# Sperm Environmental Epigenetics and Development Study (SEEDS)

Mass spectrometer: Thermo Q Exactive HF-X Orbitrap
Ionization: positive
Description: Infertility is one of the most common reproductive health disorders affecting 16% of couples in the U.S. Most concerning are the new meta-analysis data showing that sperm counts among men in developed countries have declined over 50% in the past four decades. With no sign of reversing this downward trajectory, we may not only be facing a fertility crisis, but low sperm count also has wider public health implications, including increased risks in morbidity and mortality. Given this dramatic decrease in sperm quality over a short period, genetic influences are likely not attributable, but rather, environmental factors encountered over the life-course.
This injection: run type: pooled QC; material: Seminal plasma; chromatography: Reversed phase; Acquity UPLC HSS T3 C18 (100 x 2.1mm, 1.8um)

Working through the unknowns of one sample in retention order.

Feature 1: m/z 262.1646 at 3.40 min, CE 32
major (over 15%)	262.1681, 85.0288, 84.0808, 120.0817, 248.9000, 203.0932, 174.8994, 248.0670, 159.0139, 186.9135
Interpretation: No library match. No formula scored well. Low-mass fragments fit 85.0288 C4H5O2+, 84.0808 C5H10N+. Possible markers: 84.0808 (lysine or pipecolate immonium).

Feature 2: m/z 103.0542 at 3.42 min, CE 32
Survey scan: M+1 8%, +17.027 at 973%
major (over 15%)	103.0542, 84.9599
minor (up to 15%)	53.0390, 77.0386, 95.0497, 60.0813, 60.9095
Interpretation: Ion formula C8H7+; adduct and structure open.

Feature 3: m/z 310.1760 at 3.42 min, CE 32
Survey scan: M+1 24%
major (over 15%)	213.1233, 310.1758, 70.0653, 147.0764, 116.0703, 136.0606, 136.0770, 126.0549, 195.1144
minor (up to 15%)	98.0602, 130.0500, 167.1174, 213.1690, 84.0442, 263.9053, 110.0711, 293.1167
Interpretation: Tentatively Pro-Pro-Pro, O=C(O)C1CCCN1C(=O)C1CCCN1C(=O)C1CCCN1 or a related isomer (C15H23N3O4, [M+H]+). Likely class: Polypeptides. (p = 0.67).
Ranked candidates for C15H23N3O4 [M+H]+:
Pro-Pro-Pro, O=C(O)C1CCCN1C(=O)C1CCCN1C(=O)C1CCCN1 (0.67)
not listed (0.33)
Fragment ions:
310.1758 precursor
213.1233 C10H17N2O3+ (C5H7NO lost)
167.1174 C9H15N2O+
147.0764 C5H11N2O3+
136.0606 C4H10NO4+
130.0500 C5H8NO3+
126.0549 C6H8NO2+
116.0703 C5H10NO2+
98.0602 C5H8NO+
84.0442 C4H6NO+
70.0653 C4H8N+

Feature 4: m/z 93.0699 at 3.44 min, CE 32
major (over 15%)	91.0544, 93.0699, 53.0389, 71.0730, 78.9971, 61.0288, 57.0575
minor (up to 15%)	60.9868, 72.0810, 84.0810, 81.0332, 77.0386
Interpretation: Ion formula C7H9+; adduct and structure open. The spectrum may be mixed.

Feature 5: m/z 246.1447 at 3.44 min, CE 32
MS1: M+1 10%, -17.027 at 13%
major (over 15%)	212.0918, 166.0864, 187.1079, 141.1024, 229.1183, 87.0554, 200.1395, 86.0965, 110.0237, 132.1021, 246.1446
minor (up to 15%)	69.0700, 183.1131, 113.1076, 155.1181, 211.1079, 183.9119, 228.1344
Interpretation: Likely formula C10H19N3O4 ([M+H]+, ion C10H20N3O4+). Likely class: Carboxylic acids and derivatives. (p = 0.99).
Ranked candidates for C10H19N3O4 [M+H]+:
Asparaginyl-Isoleucine, CCC(C)C(NC(=O)C(N)CC(N)=O)C(=O)O (0.18)
Asn-Leu, CC(C)CC(NC(=O)C(N)CC(N)=O)C(=O)O (0.04)
not listed (0.78)
Fragment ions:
246.1446 precursor
229.1183 C10H17N2O4+ (NH3 lost)
228.1344 C10H18N3O3+ (H2O lost)
211.1079 C10H15N2O3+ (H2O + NH3 lost)
200.1395 C9H18N3O2+ (CH2O2 lost)
187.1079 C8H15N2O3+ (C2H5NO lost)
183.1131 C9H15N2O2+ (CH5NO2 lost)
166.0864 C9H12NO2+ (CH8N2O2 lost)
155.1181 C8H15N2O+ (C2H5NO3 lost)
141.1024 C7H13N2O+
132.1021 C6H14NO2+
113.1076 C6H13N2+
110.0237 C5H4NO2+
87.0554 C3H7N2O+
86.0965 C5H12N+
69.0700 C5H9+

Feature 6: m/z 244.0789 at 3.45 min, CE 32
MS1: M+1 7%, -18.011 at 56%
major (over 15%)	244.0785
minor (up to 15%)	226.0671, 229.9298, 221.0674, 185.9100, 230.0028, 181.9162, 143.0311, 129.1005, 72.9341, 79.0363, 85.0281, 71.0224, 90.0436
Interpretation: Ion formula C8H15NNaO6+; adduct and structure open.

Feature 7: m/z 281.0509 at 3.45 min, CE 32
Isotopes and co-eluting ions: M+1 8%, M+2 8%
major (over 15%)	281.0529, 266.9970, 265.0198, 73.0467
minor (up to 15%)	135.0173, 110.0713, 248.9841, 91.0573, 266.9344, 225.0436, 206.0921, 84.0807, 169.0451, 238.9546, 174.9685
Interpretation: Reads as siloxane background ion. (p = 0.95)

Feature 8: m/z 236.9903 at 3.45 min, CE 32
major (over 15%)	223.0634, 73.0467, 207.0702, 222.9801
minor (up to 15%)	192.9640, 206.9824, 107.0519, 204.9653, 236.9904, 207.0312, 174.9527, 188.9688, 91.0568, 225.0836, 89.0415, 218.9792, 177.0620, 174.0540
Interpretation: Reads as siloxane background ion. (p = 0.95) The spectrum may be mixed.

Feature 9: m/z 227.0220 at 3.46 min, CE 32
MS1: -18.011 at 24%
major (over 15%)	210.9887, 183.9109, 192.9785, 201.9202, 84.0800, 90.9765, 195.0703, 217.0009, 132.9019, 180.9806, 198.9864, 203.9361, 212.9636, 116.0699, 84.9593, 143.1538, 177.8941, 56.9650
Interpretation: Reads as inorganic or metal-containing ion. (p = 0.80)

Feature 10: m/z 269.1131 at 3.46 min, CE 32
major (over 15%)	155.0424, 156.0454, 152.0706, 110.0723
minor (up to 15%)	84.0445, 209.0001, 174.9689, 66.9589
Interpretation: Ion formula probably C12H17N2O5+. Another ion of the same compound would help confirm this. (p = 0.78) The spectrum may be mixed.
Fragment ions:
156.0454 C10H6NO+
152.0706 C8H10NO2+
84.0445 C4H6NO+

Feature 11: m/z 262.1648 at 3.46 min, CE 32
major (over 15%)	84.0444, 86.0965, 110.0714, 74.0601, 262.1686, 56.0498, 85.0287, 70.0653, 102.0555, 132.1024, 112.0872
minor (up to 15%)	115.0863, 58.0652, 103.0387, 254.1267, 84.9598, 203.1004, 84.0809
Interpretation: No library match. No formula scored well. Low-mass fragments fit 132.1024 C6H14NO2+, 115.0863 C5H11N2O+, 112.0872 C5H10N3+, 110.0714 C5H8N3+, 103.0387 C4H7O3+, 102.0555 C4H8NO2+, 86.0965 C5H12N+, 85.0287 C4H5O2+, 84.0809 C5H10N+, 84.0444 C4H6NO+, 74.0601 C3H8NO+, 70.0653 C4H8N+, 58.0652 C3H8N+, 56.0498 C3H6N+. Possible markers: 110.0714 (histidine immonium), 86.0965 (leucine or isoleucine immonium), 84.0444 (glutamate or glutamine fragment). The spectrum may be mixed.

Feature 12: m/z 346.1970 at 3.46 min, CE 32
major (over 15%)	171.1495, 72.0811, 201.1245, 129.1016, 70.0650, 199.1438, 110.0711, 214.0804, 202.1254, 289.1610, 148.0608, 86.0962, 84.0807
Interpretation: Tentatively Val-Val-Glu, CC(C)C(N)C(=O)NC(C(=O)NC(CCC(=O)O)C(=O)O)C(C)C or a related isomer (C15H27N3O6, [M+H]+). Likely class: Polypeptides. (p = 0.51) The spectrum may be mixed.
Ranked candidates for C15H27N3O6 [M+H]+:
Val-Val-Glu, CC(C)C(N)C(=O)NC(C(=O)NC(CCC(=O)O)C(=O)O)C(C)C (0.35)
not listed (0.65)
Fragment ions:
201.1245 C9H17N2O3+
199.1438 C10H19N2O2+
171.1495 C9H19N2O+
148.0608 C5H10NO4+
129.1016 C6H13N2O+
110.0711 C5H8N3+
86.0962 C5H12N+
84.0807 C5H10N+
72.0811 C4H10N+
70.0650 C4H8N+

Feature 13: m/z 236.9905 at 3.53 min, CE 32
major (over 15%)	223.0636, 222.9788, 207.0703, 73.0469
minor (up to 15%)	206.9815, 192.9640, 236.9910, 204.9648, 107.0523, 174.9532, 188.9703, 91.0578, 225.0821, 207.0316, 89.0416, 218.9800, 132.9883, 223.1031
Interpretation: Reads as siloxane background ion. (p = 0.95) The spectrum may be mixed.

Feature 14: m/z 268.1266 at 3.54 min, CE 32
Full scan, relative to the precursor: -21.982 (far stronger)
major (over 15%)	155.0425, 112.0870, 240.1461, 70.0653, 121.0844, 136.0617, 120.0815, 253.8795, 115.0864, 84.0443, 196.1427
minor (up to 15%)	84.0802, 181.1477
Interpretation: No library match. No formula scored well. Low-mass fragments fit 136.0617 C5H6N5+, 115.0864 C5H11N2O+, 112.0870 C5H10N3+, 84.0443 C4H6NO+, 70.0653 C4H8N+. Possible markers: 136.0617 (protonated adenine), 84.0443 (glutamate or glutamine fragment), 70.0653 (proline immonium).

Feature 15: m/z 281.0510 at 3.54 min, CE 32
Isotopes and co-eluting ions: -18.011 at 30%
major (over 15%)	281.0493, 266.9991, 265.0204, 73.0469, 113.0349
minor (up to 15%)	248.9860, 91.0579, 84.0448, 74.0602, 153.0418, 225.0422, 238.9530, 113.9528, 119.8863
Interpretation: Reads as siloxane background ion. (p = 0.95)

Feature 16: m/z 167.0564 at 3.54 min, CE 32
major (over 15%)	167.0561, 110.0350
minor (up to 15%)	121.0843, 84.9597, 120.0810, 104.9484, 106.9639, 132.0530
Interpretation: [M+H]+ of C6H6N4O2, probably 1-Methylxanthine, Cn1c(=O)[nH]c2nc[nH]c2c1=O. Likely class: Imidazopyrimidines. (p = 0.87) The spectrum may be mixed.
Ranked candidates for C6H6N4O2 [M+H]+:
1-Methylxanthine, Cn1c(=O)[nH]c2nc[nH]c2c1=O (0.87)
not listed (0.13)
Fragment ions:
167.0561 precursor
110.0350 C4H4N3O+ (C2H3NO lost)

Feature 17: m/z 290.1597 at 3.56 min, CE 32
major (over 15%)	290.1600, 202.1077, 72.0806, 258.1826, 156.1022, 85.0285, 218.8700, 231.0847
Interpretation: Ion formula probably C13H24NO6+. (p = 0.68).
Ranked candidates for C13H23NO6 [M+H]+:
CC(C)OC(=O)C(C)(O)CC(=O)NC(C(=O)O)C(C)C (0.20)
not listed (0.80)
Fragment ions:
290.1600 precursor
202.1077 C9H16NO4+ (C4H8O2 lost)
156.1022 C8H14NO2+
85.0285 C4H5O2+
72.0806 C4H10N+

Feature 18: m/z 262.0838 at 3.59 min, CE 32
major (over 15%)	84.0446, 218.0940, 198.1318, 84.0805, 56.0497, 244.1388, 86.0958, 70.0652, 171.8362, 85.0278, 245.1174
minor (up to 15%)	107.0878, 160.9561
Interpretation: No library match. No formula scored well. Neutral losses: CO2 to 218.0940. Low-mass fragments fit 84.0805 C5H10N+, 84.0446 C4H6NO+, 70.0652 C4H8N+, 56.0497 C3H6N+. Possible markers: 84.0805 (lysine or pipecolate immonium), 84.0446 (glutamate or glutamine fragment), 70.0652 (proline immonium).

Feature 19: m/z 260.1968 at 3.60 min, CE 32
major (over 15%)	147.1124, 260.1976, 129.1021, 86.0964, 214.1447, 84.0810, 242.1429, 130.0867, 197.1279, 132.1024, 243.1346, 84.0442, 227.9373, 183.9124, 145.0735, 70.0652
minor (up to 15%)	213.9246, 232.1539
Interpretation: Tentatively H-Lys-Leu-OH, CC(C)CC(NC(=O)C(N)CCCCN)C(=O)O or a related isomer (C12H25N3O3, [M+H]+). Likely class: Carboxylic acids and derivatives. (p = 0.63).
Fragment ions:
260.1976 precursor
214.1447 C11H20NO3+ (CH6N2 lost)
197.1279 C10H17N2O2+ (C2H9NO lost)
147.1124 C6H15N2O2+
132.1024 C6H14NO2+
130.0867 C6H12NO2+
129.1021 C6H13N2O+
86.0964 C5H12N+
84.0810 C5H10N+
84.0442 C4H6NO+
70.0652 C4H8N+

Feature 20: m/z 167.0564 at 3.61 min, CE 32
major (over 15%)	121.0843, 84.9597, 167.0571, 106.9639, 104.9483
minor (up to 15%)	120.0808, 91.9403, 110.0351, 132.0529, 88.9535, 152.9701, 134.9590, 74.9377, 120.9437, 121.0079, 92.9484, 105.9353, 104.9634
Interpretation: Ion formula C6H7N4O2+; adduct and structure open. A better scan would help confirm this. Some main peaks are unassigned, so the spectrum may be mixed. The spectrum may be mixed.

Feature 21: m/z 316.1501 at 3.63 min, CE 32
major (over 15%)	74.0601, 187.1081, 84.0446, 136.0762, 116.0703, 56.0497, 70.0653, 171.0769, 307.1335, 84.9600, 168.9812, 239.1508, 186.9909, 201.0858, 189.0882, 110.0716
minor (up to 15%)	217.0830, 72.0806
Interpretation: Ion formula probably C13H22N3O6+. (p = 0.78) The spectrum may be mixed.
Fragment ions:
217.0830 C8H13N2O5+ (C5H9NO lost)
187.1081 C8H15N2O3+
171.0769 C7H11N2O3+
136.0762 C8H10NO+
116.0703 C5H10NO2+
110.0716 C5H8N3+
84.0446 C4H6NO+
74.0601 C3H8NO+
72.0806 C4H10N+
70.0653 C4H8N+
56.0497 C3H6N+

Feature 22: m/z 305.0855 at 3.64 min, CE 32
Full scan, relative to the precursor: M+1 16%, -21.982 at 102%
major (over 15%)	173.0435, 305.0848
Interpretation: Likely formula C11H14N4O5 ([M+Na]+, ion C11H14N4NaO5+). A better scan would help confirm this. (p = 0.90).
Fragment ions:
305.0848 precursor
173.0435 C6H6N4NaO+

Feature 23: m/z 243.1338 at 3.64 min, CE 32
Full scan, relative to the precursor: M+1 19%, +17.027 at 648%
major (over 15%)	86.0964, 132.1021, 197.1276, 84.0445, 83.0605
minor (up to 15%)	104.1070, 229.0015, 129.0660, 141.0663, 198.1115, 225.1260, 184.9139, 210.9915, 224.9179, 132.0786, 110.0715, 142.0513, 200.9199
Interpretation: Likely formula C11H18N2O4 ([M+H]+, ion C11H19N2O4+). Likely class: Carboxylic acids and derivatives. (p = 0.81).
Ranked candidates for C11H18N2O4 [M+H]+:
3-(5-butan-2-yl-3,6-dioxopiperazin-2-yl)propanoic acid, CCC(C)C1NC(=O)C(CCC(=O)O)NC1=O (0.04)
PyroglutamylIsoleucine, CCC(C)C(NC(=O)C1CCC(=O)N1)C(=O)O (0.04)
Pyroglutamylleucine, CC(C)CC(NC(=O)C1CCC(=O)N1)C(=O)O (0.04)
not listed (0.88)
Fragment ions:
141.0663 C6H9N2O2+
132.1021 C6H14NO2+
129.0660 C5H9N2O2+
104.1070 C5H14NO+
86.0964 C5H12N+
84.0445 C4H6NO+
83.0605 C4H7N2+

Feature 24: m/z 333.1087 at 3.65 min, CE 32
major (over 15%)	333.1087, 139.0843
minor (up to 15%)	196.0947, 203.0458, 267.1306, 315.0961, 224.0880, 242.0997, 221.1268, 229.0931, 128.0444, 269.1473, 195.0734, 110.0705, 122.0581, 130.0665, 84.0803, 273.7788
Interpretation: Likely formula C11H22N2O6S ([M+Na]+, ion C11H22N2NaO6S+). Likely class: Carboxylic acids and derivatives. (p = 0.88) The spectrum may be mixed.
Ranked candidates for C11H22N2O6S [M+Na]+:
CC(C)(CO)C(O)C(=O)NCCC(=O)NCCS(=O)O (in silico) (0.22)
not listed (0.78)
Fragment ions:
333.1087 precursor
242.0997 C9H17NNaO5+ (C2H5NOS lost)
221.1268 C10H18N2NaO2+
203.0458 C5H12N2NaO3S+
196.0947 C8H15NNaO3+
139.0843 C5H12N2NaO+

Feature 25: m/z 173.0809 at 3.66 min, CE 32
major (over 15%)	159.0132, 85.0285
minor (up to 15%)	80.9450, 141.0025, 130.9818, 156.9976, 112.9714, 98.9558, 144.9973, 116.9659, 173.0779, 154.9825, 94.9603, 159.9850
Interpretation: Ion formula C8H13O4+; adduct and structure open. A better scan would help confirm this. Some main peaks are unassigned, so the spectrum may be mixed. The spectrum may be mixed.
